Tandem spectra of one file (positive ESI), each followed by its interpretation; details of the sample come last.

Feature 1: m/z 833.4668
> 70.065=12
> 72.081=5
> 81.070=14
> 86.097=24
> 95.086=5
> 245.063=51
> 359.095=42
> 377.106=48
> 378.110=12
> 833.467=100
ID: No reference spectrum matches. Formula: undetermined. By mass alone: 95.086 C7H11+, 86.097 C5H12N+, 81.070 C6H9+, 72.081 C4H10N+, 70.065 C4H8N+. tR 4.4 min.

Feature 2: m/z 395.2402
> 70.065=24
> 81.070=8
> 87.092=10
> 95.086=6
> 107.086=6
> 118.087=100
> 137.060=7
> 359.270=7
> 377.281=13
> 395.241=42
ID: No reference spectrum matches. Tentative formulas, best first: C18H31N6O4+ (score 0.81, explains 82%). The first would be C18H30N6O4 as [M+H]+. If C18H31N6O4+: fragment formulas: 137.060 C8H9O2+, 118.087 C5H12NO2+, 107.086 C8H11+, 95.086 C7H11+, 87.092 C4H11N2+, 81.070 C6H9+, 70.065 C4H8N+. tR 3.8 min.

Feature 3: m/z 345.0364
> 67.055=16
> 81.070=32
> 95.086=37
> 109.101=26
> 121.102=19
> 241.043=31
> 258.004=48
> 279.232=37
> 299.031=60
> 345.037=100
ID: Likely formula C16H12N2O3S2 ([M+H]+, ion C16H13N2O3S2+). tR 4.3 min.

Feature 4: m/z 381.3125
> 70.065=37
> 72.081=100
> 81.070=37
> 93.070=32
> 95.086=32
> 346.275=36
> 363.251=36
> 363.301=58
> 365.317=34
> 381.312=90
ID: Likely formula C22H40N2O3 ([M+H]+, ion C22H41N2O3+). tR 4.1 min.
Peak assignments: 70.065 C4H8N+; 72.081 C4H10N+; 81.070 C6H9+; 93.070 C7H9+; 95.086 C7H11+; 346.275 C22H36NO2+ (loss of H2O + NH3); 363.301 C22H39N2O2+ (loss of H2O); 381.312 C22H41N2O3+ (precursor)
Possible structures for C22H40N2O3 [M+H]+ (probability): 10% CCCCCC(O)C=CC1CCC(=O)C1CCCCC(=O)NCCCCN (in silico); 90% none of these

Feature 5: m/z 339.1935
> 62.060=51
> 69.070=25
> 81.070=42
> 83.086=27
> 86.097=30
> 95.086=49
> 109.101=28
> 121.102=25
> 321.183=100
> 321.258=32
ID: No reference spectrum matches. Formula: undetermined. Mass differences fit H2O to 321.183. By mass alone: 109.101 C8H13+, 95.086 C7H11+, 86.097 C5H12N+, 83.086 C6H11+, 81.070 C6H9+, 69.070 C5H9+, 62.060 C2H8NO+. tR 5.0 min.

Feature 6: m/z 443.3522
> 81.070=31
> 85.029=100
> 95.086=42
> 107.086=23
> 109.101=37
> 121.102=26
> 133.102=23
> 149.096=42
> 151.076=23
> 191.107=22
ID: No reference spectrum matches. Formula: undetermined. By mass alone: 149.096 C10H13O+, 133.102 C10H13+, 109.101 C8H13+, 107.086 C8H11+, 95.086 C7H11+, 85.029 C4H5O2+, 81.070 C6H9+. tR 4.9 min.

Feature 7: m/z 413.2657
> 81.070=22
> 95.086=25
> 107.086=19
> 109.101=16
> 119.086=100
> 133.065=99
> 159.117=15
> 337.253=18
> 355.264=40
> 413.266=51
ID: Likely formula C24H38O4 ([M+Na]+, ion C24H38NaO4+). Class: Steroids and steroid derivatives. tR 5.0 min.
Peak assignments: 81.070 C6H9+; 95.086 C7H11+; 107.086 C8H11+; 109.101 C8H13+; 119.086 C9H11+; 133.065 C9H9O+; 159.117 C12H15+; 337.253 C24H33O+ (loss of H5NaO3); 355.264 C24H35O2+ (loss of H3NaO2); 413.266 C24H38NaO4+ (precursor)
Possible structures for C24H38O4 [M+Na]+ (probability): 30% Apocholic acid, CC(CCC(=O)O)C1CCC2=C3CCC4CC(O)CCC4(C)C3CC(O)C21C; 21% 3a,7k-chenodeoxy-cholic-acid, CC(CCC(=O)O)C1CCC2C3C(=O)CC4CC(O)CCC4(C)C3CCC12C; 7% 3beta-Hydroxy-11-oxo-5beta-cholan-24-oic Acid, CC(CCC(=O)O)C1CCC2C3CCC4CC(O)CCC4(C)C3C(=O)CC12C; 6% 6beta-Hydroxy-3-oxo-5beta-cholan-24-oic Acid, CC(CCC(=O)O)C1CCC2C3CC(O)C4CC(=O)CCC4(C)C3CCC12C; 3% 7beta-Hydroxy-12-oxo-5beta-cholan-24-oic Acid, CC(CCC(=O)O)C1CCC2C3C(O)CC4CCCCC4(C)C3CC(=O)C12C; 33% none of these

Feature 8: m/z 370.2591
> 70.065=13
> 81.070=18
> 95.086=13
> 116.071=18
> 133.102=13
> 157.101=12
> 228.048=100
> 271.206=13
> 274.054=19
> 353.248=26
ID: Likely formula C20H32O5 ([M+NH4]+, ion C20H36NO5+). tR 3.9 min.
Peak assignments: 81.070 C6H9+; 95.086 C7H11+; 133.102 C10H13+; 157.101 C12H13+; 271.206 C19H27O+ (loss of CH9NO4)

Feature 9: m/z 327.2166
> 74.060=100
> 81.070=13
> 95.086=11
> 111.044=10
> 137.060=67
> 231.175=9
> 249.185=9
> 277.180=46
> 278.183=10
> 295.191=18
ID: Tentative composition C18H31O5+. Another ion of the same compound would help confirm this. tR 5.0 min.
Peak assignments: 81.070 C6H9+; 95.086 C7H11+; 111.044 C6H7O2+; 137.060 C8H9O2+ (loss of C10H22O3); 231.175 C16H23O+ (loss of C2H8O4); 249.185 C16H25O2+ (loss of C2H6O3); 277.180 C17H25O3+ (loss of CH6O2); 295.191 C17H27O4+ (loss of CH4O)

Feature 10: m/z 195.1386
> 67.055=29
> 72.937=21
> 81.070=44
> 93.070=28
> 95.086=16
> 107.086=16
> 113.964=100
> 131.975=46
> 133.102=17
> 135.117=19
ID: Ion formula C12H19O2+; adduct and structure open. tR 3.7 min.
Peak assignments: 67.055 C5H7+ (loss of C7H12O2); 81.070 C6H9+ (loss of C6H10O2); 93.070 C7H9+ (loss of C5H10O2); 95.086 C7H11+ (loss of C5H8O2); 107.086 C8H11+ (loss of C4H8O2); 133.102 C10H13+ (loss of C2H6O2); 135.117 C10H15+ (loss of C2H4O2)

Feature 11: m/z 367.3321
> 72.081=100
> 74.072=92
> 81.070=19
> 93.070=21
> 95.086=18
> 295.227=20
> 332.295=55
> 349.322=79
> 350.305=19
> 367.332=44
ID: A weak lead: FA 18:2;O amide of putrescine, C22H42N2O2, [M+H]+. tR 4.2 min.
Peak assignments: 72.081 C4H10N+; 81.070 C6H9+; 93.070 C7H9+; 95.086 C7H11+; 332.295 C22H38NO+ (loss of H2O + NH3); 349.322 C22H41N2O+ (loss of H2O); 350.305 C22H40NO2+ (loss of NH3); 367.332 C22H43N2O2+ (precursor)

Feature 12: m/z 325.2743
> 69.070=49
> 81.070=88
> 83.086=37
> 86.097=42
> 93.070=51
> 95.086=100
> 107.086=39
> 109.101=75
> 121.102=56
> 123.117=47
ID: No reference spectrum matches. Formula: undetermined. By mass alone: 123.117 C9H15+, 109.101 C8H13+, 107.086 C8H11+, 95.086 C7H11+, 93.070 C7H9+, 86.097 C5H12N+, 83.086 C6H11+, 81.070 C6H9+, 69.070 C5H9+. tR 3.9 min.

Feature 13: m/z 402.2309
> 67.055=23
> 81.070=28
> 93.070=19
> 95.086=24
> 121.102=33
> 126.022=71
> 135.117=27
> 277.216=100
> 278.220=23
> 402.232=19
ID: A weak lead: FA 18:3;O amide of taurine, C20H35NO5S, [M+H]+. tR 4.5 min.
Peak assignments: 67.055 C5H7+; 81.070 C6H9+; 93.070 C7H9+; 95.086 C7H11+; 126.022 C2H8NO3S+; 135.117 C10H15+; 277.216 C18H29O2+ (loss of C2H7NO3S); 402.232 C20H36NO5S+ (precursor)

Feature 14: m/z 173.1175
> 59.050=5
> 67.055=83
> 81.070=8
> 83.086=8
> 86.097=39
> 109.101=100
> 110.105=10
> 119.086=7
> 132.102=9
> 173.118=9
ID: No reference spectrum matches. Formula: undetermined. Mass differences fit CH2O2 + H2O to 109.101. By mass alone: 132.102 C6H14NO2+, 109.101 C8H13+, 83.086 C6H11+, 81.070 C6H9+, 67.055 C5H7+, 59.050 C3H7O+. tR 4.6 min.

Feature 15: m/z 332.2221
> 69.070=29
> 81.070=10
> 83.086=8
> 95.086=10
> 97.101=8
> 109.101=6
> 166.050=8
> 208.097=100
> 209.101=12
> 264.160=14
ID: Tentative composition C20H30NO3+. The call may need more than this one scan. tR 5.0 min.
Peak assignments: 69.070 C5H9+; 81.070 C6H9+; 83.086 C6H11+; 95.086 C7H11+; 97.101 C7H13+; 109.101 C8H13+; 166.050 C8H8NO3+ (loss of C12H22); 208.097 C11H14NO3+ (loss of C9H16); 264.160 C15H22NO3+ (loss of C5H8)

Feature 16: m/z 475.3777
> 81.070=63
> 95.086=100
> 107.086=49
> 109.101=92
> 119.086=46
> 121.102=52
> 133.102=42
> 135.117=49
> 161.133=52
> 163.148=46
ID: Likely formula C30H50O4 ([M+H]+, ion C30H51O4+). Class: Prenol lipids. tR 4.5 min.
Peak assignments: 81.070 C6H9+; 95.086 C7H11+; 107.086 C8H11+; 109.101 C8H13+; 119.086 C9H11+; 133.102 C10H13+; 135.117 C10H15+; 161.133 C12H17+; 163.148 C12H19+

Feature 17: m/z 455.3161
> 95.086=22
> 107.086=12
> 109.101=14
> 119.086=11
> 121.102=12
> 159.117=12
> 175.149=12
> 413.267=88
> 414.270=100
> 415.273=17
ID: Tentative composition C29H43O4+. A better scan would help confirm this. tR 4.7 min.

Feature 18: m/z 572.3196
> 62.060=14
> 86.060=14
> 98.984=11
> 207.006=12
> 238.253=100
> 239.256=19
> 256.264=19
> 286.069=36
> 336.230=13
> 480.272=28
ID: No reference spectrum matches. Tentative formulas, best first: C25H51NO11P+ (score 0.81, explains 90%); C30H47NNaO8+ (score 0.19, explains 90%). If C25H51NO11P+: main product ions: 480.272 C22H43NO8P+, 336.230 C16H35NO4P+, 286.069 C8H17NO8P+, 256.264 C16H34NO+, 238.253 C16H32N+, 207.006 C6H8O6P+, 98.984 H4O4P+, 86.060 C4H8NO+, 62.060 C2H8NO+. tR 4.9 min.

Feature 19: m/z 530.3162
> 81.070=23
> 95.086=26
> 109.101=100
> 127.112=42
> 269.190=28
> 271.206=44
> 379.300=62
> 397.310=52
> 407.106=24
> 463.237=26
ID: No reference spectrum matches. Formula: undetermined. By mass alone: 127.112 C8H15O+, 109.101 C8H13+, 95.086 C7H11+, 81.070 C6H9+. tR 4.2 min.

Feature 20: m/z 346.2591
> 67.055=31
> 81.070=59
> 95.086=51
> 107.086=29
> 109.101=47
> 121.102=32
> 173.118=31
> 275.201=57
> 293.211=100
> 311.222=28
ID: A weak lead: FA 18:2;O3, C18H32O5, [M+NH4]+. tR 4.5 min.
Peak assignments: 67.055 C5H7+; 81.070 C6H9+; 95.086 C7H11+; 107.086 C8H11+; 109.101 C8H13+; 173.118 C9H17O3+ (loss of C9H19NO2); 275.201 C18H27O2+ (loss of H9NO3); 293.211 C18H29O3+ (loss of 2 H2O + NH3); 311.222 C18H31O4+ (loss of H2O + NH3)

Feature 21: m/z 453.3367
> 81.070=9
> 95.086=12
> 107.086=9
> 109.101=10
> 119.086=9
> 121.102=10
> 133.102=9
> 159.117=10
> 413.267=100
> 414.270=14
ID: Ion formula C30H45O3+; adduct and structure open. Much of the strong signal is not assigned to this ion. tR 4.5 min.

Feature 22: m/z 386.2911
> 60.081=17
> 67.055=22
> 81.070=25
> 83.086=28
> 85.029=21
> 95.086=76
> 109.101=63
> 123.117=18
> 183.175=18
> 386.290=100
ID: Tentative composition C21H40NO5+. tR 4.5 min.
Peak assignments: 60.081 C3H10N+; 67.055 C5H7+; 81.070 C6H9+; 83.086 C6H11+; 85.029 C4H5O2+; 95.086 C7H11+; 109.101 C8H13+; 123.117 C9H15+; 183.175 C12H23O+; 386.290 C21H40NO5+ (precursor)

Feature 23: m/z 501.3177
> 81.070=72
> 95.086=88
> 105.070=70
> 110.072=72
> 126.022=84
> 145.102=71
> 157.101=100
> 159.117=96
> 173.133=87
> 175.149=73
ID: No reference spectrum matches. Tentative formulas, best first: C25H45N2O8+ (score 0.49, explains 89%). By mass alone: 173.133 C13H17+, 159.117 C12H15+, 157.101 C12H13+, 145.102 C11H13+, 110.072 C5H8N3+, 105.070 C8H9+, 95.086 C7H11+, 81.070 C6H9+. tR 3.7 min.

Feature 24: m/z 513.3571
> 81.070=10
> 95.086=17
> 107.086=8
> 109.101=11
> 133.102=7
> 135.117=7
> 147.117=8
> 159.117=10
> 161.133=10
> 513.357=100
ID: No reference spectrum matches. Formula: undetermined. By mass alone: 161.133 C12H17+, 159.117 C12H15+, 147.117 C11H15+, 135.117 C10H15+, 133.102 C10H13+, 109.101 C8H13+, 107.086 C8H11+, 95.086 C7H11+, 81.070 C6H9+. tR 4.3 min.

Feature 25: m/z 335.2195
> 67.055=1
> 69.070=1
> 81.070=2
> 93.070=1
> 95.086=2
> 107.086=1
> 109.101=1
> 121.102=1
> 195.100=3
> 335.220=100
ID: Tentative composition C18H32NaO4+. tR 4.8 min.
Peak assignments: 67.055 C5H7+; 69.070 C5H9+; 81.070 C6H9+; 93.070 C7H9+; 95.086 C7H11+; 107.086 C8H11+; 109.101 C8H13+; 195.100 C9H16NaO3+ (loss of C9H16O); 335.220 C18H32NaO4+ (precursor)

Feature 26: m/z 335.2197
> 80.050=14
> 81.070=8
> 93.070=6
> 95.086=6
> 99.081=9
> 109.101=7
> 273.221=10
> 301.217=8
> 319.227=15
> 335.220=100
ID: Tentative composition C18H32NaO4+. A better scan would help confirm this. tR 4.4 min.
Peak assignments: 81.070 C6H9+; 93.070 C7H9+; 95.086 C7H11+; 99.081 C6H11O+; 109.101 C8H13+; 335.220 C18H32NaO4+ (precursor)

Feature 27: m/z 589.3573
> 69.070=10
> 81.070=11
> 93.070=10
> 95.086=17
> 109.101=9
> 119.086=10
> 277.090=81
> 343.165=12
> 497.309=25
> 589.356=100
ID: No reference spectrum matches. Formula: undetermined. By mass alone: 119.086 C9H11+, 109.101 C8H13+, 95.086 C7H11+, 93.070 C7H9+, 81.070 C6H9+, 69.070 C5H9+. tR 4.9 min.

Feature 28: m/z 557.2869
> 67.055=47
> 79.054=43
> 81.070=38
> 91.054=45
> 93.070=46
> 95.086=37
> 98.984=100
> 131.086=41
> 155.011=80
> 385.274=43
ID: A weak lead: LPG 22:6, C28H45O9P, [M+H]+. tR 5.1 min.
Peak assignments: 67.055 C5H7+; 79.054 C6H7+; 81.070 C6H9+; 91.054 C7H7+; 93.070 C7H9+; 95.086 C7H11+; 98.984 H4O4P+; 131.086 C10H11+; 155.011 C3H8O5P+; 385.274 C25H37O3+ (loss of C3H9O6P)

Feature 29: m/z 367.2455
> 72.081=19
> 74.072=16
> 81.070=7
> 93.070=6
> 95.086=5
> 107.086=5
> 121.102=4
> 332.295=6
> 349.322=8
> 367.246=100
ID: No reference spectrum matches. Formula: undetermined. By mass alone: 107.086 C8H11+, 95.086 C7H11+, 93.070 C7H9+, 81.070 C6H9+, 74.072 C2H8N3+, 72.081 C4H10N+. tR 4.3 min.

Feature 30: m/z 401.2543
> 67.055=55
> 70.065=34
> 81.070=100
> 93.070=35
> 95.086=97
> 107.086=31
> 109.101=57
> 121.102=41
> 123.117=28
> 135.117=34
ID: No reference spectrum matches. Formula: undetermined. By mass alone: 135.117 C10H15+, 123.117 C9H15+, 109.101 C8H13+, 107.086 C8H11+, 95.086 C7H11+, 93.070 C7H9+, 81.070 C6H9+, 70.065 C4H8N+, 67.055 C5H7+. tR 3.9 min.

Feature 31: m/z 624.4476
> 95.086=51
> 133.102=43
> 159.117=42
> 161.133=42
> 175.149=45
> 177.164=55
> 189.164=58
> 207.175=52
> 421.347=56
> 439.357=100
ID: Ion formula C35H62NO8+; adduct and structure open. Class: Prenol lipids. tR 4.4 min.
Peak assignments: 95.086 C7H11+; 133.102 C10H13+; 159.117 C12H15+; 161.133 C12H17+; 175.149 C13H19+; 177.164 C13H21+; 189.164 C14H21+; 207.175 C14H23O+

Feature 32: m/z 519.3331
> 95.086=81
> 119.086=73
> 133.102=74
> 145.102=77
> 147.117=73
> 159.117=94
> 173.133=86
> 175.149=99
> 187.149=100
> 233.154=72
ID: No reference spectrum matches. Formula: undetermined. By mass alone: 173.133 C13H17+, 159.117 C12H15+, 147.117 C11H15+, 145.102 C11H13+, 133.102 C10H13+, 119.086 C9H11+, 95.086 C7H11+. tR 3.7 min.

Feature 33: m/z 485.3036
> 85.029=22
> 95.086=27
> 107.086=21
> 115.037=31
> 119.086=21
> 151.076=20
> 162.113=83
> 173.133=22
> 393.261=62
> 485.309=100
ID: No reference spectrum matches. Formula: undetermined. By mass alone: 173.133 C13H17+, 162.113 C7H16NO3+, 119.086 C9H11+, 107.086 C8H11+, 95.086 C7H11+, 85.029 C4H5O2+. tR 4.5 min.

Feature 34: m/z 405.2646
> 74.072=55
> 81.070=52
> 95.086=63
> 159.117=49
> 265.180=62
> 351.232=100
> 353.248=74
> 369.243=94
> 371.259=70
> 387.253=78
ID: Tentative composition C24H37O5+. Class: Steroids and steroid derivatives. tR 3.7 min.
Peak assignments: 81.070 C6H9+; 95.086 C7H11+; 159.117 C12H15+; 265.180 C16H25O3+ (loss of C8H12O2); 351.232 C24H31O2+ (loss of 3 H2O); 369.243 C24H33O3+ (loss of 2 H2O); 387.253 C24H35O4+ (loss of H2O)
Possible structures for C24H36O5 [M+H]+ (probability): 7% 2beta,3beta-Dihydroxy-6-oxo-5alpha-chol-7-en-24-oic acid, CC(CCC(=O)O)C1CCC2C3=CC(=O)C4CC(O)C(O)CC4(C)C3CCC21C; 3% 3a-7,12-diketo-cholanic-acid, CC(CCC(=O)O)C1CCC2C3C(=O)CC4CC(O)CCC4(C)C3CC(=O)C12C; 90% none of these

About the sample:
Species: Mus musculus
Mass spectrometer: Q-Exactive
Genotype: Apoe knockout
Material: feces
Study: ApoEKO IHC mousegut
